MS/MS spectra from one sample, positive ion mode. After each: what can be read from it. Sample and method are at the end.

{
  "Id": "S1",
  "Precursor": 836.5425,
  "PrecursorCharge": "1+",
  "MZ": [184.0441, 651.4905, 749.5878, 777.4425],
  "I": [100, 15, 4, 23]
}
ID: A weak lead: PS 40:6, C46H78NO10P, [M+H]+. This scan alone may not settle the call. Retention 56.4 min.
Peaks:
- 184.0441: C4H10NO7+
- 651.4905: C42H68O3P+

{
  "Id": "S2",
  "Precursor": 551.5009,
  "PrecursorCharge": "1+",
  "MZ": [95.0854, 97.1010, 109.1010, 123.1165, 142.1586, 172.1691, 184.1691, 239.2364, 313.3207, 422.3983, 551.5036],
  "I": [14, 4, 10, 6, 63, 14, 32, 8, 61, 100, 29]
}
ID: Tentative composition C35H67O4+. This scan alone may not settle the call. Much of the strong signal is not assigned to this ion. Retention 56.6 min.

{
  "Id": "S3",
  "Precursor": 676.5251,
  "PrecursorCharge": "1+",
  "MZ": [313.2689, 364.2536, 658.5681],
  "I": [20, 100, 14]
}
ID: Tentative composition C37H75NO7P+. Likely class: Glycerophospholipids. This scan alone may not settle the call. Retention 56.9 min.

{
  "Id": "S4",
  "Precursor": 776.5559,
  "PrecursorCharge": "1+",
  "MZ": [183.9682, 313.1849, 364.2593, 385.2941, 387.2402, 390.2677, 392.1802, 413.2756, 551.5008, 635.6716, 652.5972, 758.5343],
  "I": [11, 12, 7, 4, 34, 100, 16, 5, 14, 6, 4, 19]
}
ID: Tentative composition C45H79NO7P+. Likely class: Glycerophospholipids. This scan alone may not settle the call. Retention 56.6 min.
Peaks:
- 364.2593: C18H39NO4P+
- 387.2402: C23H33NO4+•
- 551.5008: C35H67O4+

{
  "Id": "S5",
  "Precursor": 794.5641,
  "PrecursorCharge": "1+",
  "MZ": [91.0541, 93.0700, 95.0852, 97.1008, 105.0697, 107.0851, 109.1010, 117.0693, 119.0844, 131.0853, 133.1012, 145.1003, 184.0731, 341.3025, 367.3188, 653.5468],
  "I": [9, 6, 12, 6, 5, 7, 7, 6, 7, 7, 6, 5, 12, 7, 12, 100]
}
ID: Ion formula C45H81NO8P+; adduct and structure open. Retention 56.5 min.

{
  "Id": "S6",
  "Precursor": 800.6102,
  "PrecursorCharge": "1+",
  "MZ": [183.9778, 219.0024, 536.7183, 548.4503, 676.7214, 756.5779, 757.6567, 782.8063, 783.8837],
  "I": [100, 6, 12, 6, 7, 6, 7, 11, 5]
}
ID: Ion formula C45H87NO8P+; adduct and structure open. This scan alone may not settle the call. Retention 56.5 min.

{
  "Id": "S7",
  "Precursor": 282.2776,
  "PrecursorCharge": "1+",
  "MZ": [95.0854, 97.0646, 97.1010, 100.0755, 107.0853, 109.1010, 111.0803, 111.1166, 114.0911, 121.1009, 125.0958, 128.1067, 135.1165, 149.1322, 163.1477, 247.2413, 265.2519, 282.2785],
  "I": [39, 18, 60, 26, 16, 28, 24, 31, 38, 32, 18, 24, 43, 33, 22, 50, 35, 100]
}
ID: A weak lead: FA 18:1 amide, C18H35NO, [M+H]+. Retention 57.4 min.
Peaks:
- 95.0854: C7H11+
- 97.0646: C6H9O+
- 97.1010: C7H13+
- 100.0755: C5H10NO+
- 107.0853: C8H11+
- 109.1010: C8H13+
- 111.0803: C7H11O+
- 111.1166: C8H15+
- 114.0911: C6H12NO+
- 121.1009: C9H13+
- 125.0958: C8H13O+
- 128.1067: C7H14NO+
- 135.1165: C10H15+
- 149.1322: C11H17+
- 247.2413: C18H31+ loss of H2O + NH3
- 265.2519: C18H33O+ loss of NH3
- 282.2785: C18H36NO+ (precursor)

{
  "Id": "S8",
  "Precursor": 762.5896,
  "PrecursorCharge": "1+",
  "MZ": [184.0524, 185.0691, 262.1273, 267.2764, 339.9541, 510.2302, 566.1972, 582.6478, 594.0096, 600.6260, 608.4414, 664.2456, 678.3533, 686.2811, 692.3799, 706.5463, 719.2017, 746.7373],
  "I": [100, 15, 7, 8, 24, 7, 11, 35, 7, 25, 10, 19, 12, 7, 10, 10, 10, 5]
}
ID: Tentative composition C42H83NO8P+. The selected precursor is its M+2 isotope peak. Retention 56.6 min.

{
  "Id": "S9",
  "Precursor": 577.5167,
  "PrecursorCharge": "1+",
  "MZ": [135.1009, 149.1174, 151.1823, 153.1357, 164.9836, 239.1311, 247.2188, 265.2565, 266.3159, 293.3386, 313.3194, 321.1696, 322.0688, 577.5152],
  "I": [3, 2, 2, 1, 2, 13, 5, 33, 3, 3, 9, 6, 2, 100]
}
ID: Tentative composition C37H69O4+. This scan alone may not settle the call. Retention 56.8 min.

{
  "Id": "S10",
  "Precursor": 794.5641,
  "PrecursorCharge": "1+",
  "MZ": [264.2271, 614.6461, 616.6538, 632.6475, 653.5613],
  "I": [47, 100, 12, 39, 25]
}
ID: Tentative composition C45H81NO8P+. This scan alone may not settle the call. Much of the strong signal is not assigned to this ion. Retention 57.6 min.

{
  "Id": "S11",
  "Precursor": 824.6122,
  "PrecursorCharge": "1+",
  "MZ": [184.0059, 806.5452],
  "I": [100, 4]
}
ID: Tentative composition C47H87NO8P+. This scan alone may not settle the call. Retention 56.9 min.

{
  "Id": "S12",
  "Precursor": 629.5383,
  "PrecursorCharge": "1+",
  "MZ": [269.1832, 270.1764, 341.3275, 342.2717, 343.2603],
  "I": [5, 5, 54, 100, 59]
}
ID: Tentative composition C41H71O4+. The selected precursor is its M+2 isotope peak. Retention 56.3 min.

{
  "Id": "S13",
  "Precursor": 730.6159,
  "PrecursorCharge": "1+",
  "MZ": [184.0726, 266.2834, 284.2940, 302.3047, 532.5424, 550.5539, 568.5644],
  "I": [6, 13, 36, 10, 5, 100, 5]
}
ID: Probably HexCer 36:0;O2, C42H83NO8, as [M+H]+. Retention 56.7 min.
Peaks:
- 266.2834: C18H36N+
- 284.2940: C18H38NO+
- 302.3047: C18H40NO2+
- 532.5424: C36H70NO+
- 550.5539: C36H72NO2+
- 568.5644: C36H74NO3+

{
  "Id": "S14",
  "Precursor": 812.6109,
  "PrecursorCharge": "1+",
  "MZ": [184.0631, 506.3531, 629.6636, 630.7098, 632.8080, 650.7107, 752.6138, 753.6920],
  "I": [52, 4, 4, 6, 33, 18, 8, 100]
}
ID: Tentative composition C46H87NO8P+. This scan alone may not settle the call. Much of the strong signal is not assigned to this ion. Retention 57.3 min.

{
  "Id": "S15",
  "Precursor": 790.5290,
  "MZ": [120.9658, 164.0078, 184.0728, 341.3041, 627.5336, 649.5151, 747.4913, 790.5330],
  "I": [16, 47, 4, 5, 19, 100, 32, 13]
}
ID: C43H78NNaO8P+; most likely C43H78NO8P as [M+Na]+. No structure assigned. Likely class: Glycerophospholipids. Retention 56.5 min.
Peaks:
- 164.0078: C2H8NNaO4P+
- 341.3041: C21H41O3+
- 649.5151: C41H70NaO4+
- 747.4913: C41H73NaO8P+ loss of C2H5N
- 790.5330: C43H78NNaO8P+ (precursor)

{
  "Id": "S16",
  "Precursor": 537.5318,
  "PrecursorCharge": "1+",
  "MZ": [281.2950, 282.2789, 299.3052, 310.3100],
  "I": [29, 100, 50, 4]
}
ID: Tentatively N-[2-(hexadecanoylamino)ethyl]hexadecanamide, CCCCCCCCCCCCCCCC(=O)NCCNC(=O)CCCCCCCCCCCCCCC or a related isomer (C34H68N2O2, [M+H]+). Likely class: Fatty Acyls. Retention 57.1 min.
Peaks:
- 281.2950: C18H37N2+
- 282.2789: C18H36NO+
- 299.3052: C18H39N2O+
- 310.3100: C20H40NO+
Possible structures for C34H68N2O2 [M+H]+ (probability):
- N-[2-(hexadecanoylamino)ethyl]hexadecanamide, CCCCCCCCCCCCCCCC(=O)NCCNC(=O)CCCCCCCCCCCCCCC: 57%
- CCCCCCCCCCCCCCCCCC(=O)NCCNC(=O)CCCCCCCCCCCCC (in silico): 4%
- something else: 39%

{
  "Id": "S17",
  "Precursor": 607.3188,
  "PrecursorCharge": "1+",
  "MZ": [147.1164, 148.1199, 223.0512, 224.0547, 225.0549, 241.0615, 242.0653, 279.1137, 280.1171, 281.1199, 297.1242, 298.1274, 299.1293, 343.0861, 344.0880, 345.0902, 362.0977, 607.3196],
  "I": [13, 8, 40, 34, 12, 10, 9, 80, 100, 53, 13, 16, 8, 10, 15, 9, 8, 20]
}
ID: Tentative composition C33H51O6P2+. The selected precursor is its M+2 isotope peak. Retention 57.3 min.

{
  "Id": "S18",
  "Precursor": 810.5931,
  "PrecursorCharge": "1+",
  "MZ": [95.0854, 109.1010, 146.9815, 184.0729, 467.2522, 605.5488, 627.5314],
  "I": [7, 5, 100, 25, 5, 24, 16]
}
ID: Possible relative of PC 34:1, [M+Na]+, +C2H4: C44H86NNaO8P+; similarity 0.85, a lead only. Low-mass fragments fit 109.1010 C8H13+, 95.0854 C7H11+. Retention 57.4 min.

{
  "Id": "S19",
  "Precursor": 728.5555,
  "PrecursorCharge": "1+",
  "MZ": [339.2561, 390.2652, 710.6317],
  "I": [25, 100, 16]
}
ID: Tentative composition C41H79NO7P+. This scan alone may not settle the call. Retention 57.4 min.

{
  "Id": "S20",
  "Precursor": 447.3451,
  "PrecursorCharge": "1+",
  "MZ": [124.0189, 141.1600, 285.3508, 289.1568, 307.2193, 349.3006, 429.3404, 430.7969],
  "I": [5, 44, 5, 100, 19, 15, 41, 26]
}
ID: Tentative composition C28H47O4+. This scan alone may not settle the call. Much of the strong signal is not assigned to this ion. Retention 56.9 min.

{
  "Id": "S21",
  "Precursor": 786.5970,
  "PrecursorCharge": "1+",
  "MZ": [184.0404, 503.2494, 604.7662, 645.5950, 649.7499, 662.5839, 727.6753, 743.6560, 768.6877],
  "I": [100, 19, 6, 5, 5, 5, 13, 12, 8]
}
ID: Tentative composition C44H85NO8P+. Retention 56.8 min.

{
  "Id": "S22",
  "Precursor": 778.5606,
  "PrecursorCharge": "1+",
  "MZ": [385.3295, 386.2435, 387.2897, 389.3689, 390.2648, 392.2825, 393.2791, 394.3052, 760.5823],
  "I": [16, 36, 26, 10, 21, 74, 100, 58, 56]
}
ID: Tentative composition C45H79NO7P+. The selected precursor is its M+2 isotope peak. Retention 57.1 min.

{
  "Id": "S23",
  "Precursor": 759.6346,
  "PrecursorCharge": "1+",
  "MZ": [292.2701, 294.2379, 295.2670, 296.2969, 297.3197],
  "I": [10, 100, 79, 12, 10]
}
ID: Tentative composition C43H88N2O6P+. This scan alone may not settle the call. Retention 57.1 min.

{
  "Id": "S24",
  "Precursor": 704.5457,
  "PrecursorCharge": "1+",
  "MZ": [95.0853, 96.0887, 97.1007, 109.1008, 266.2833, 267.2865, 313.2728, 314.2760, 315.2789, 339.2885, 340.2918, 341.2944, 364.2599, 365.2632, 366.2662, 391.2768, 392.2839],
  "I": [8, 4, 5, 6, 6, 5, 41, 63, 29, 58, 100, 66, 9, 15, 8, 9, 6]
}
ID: Low-mass fragments fit 109.1008 C8H13+, 95.0853 C7H11+. Retention 57.3 min.

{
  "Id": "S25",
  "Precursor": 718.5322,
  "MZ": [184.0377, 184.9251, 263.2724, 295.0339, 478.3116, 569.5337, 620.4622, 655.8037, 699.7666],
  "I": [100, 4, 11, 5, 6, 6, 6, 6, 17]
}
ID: Tentative composition C39H77NO8P+. This scan alone may not settle the call. Retention 56.7 min.

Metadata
Organism: Mus musculus
Acquired on: LTQ Orbitrap Velos
Run details: extract: MPLEx chloroform/methanol, lipid phase; strain: C57BL/6J; method: LC-MS/MS lipidomics, positive mode, C18 150 mm; material: brain cortex; treatment: mock (PBS); time: 4 days
Data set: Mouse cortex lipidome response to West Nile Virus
Keywords: omics, lipidomics, WNV
Repository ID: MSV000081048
